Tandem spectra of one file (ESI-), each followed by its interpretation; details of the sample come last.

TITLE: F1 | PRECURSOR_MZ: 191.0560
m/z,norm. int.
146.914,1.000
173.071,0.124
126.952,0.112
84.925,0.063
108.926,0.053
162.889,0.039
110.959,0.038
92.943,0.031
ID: Best ion formula, uncertain: C7H11O6-. Some main peaks are unassigned, so the spectrum may be mixed. The spectrum may be mixed. It comes off at 9.2 min. Energy setting: 35.

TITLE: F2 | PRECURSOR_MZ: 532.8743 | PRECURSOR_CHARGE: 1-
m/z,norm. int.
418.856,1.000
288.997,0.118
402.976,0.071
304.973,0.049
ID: Reads as inorganic or metal-containing ion. A better scan would help confirm this. It comes off at 9.4 min. Energy setting: 35.

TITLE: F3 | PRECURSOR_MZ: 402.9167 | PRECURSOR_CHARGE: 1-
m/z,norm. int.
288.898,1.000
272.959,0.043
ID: Reads as inorganic or metal-containing ion. A better scan would help confirm this. It comes off at 9.3 min. Energy setting: 35.

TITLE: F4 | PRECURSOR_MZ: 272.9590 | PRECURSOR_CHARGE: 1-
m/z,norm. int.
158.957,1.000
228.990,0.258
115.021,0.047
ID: Reads as inorganic or metal-containing ion. A better scan would help confirm this. It comes off at 9.3 min. Energy setting: 35.

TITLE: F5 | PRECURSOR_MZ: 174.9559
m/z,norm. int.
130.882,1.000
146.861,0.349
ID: Reads as inorganic or metal-containing ion. A better scan would help confirm this. The spectrum may be mixed. It comes off at 9.2 min. Energy setting: 35.

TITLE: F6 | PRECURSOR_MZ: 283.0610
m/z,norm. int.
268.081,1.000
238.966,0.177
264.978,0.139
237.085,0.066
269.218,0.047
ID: Best ion formula, uncertain: C16H11O5-. Some main peaks are unassigned, so the spectrum may be mixed. It comes off at 9.2 min. Energy setting: 35.

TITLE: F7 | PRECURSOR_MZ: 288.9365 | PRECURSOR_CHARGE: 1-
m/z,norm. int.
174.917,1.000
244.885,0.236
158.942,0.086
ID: Reads as inorganic or metal-containing ion. It comes off at 9.3 min. Energy setting: 35.

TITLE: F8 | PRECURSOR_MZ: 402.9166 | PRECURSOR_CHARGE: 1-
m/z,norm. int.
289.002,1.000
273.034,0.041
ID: Reads as inorganic or metal-containing ion. A better scan would help confirm this. It comes off at 9.3 min. Energy setting: 35.

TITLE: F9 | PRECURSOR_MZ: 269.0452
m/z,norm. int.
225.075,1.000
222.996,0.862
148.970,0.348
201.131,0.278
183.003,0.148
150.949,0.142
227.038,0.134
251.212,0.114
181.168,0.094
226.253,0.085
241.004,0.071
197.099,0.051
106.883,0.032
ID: Best ion formula, uncertain: C15H9O5-. A better scan would help confirm this. Some main peaks are unassigned, so the spectrum may be mixed. It comes off at 9.0 min. Energy setting: 35.

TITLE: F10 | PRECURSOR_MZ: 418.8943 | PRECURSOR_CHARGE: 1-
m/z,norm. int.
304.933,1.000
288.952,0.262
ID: Reads as inorganic or metal-containing ion. A better scan would help confirm this. It comes off at 9.4 min. Energy setting: 35.

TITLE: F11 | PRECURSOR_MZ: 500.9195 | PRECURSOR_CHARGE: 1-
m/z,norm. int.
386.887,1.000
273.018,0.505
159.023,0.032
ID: Reads as inorganic or metal-containing ion. A better scan would help confirm this. It comes off at 9.4 min. Energy setting: 35.

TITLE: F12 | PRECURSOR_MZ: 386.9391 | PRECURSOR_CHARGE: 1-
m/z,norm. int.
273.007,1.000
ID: Reads as inorganic or metal-containing ion. A better scan would help confirm this. It comes off at 9.3 min. Energy setting: 35.

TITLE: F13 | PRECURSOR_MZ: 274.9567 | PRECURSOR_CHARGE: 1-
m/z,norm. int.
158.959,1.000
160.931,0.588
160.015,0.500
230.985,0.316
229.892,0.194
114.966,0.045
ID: Reads as inorganic or metal-containing ion. It comes off at 9.5 min. Energy setting: 35.

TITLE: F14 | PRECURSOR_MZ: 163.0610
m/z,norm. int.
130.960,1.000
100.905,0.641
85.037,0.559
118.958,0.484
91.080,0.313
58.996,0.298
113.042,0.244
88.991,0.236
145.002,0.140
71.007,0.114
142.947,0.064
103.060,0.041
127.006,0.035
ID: Best ion formula, uncertain: C6H11O5-. A better scan would help confirm this. Some main peaks are unassigned, so the spectrum may be mixed. The spectrum may be mixed. It comes off at 9.0 min. Energy setting: 35.

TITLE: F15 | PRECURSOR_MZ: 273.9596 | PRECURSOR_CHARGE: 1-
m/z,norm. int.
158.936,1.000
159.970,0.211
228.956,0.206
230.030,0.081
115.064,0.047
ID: Reads as inorganic or metal-containing ion. It comes off at 9.5 min. Energy setting: 35.

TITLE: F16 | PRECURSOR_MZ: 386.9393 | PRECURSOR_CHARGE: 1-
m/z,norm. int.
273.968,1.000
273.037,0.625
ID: Reads as inorganic or metal-containing ion. A better scan would help confirm this. It comes off at 9.5 min. Energy setting: 35.

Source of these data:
Listed for the study as a whole: Petroselinum crispum, blank sample
Acquired on: LTQ-FT (Thermo Fisher Scientific)
Sample metadata: organism: Petroselinum crispum; cultivar: Paramount; tissue: shoot
Project: LC-MS analysis of parsley
Accession: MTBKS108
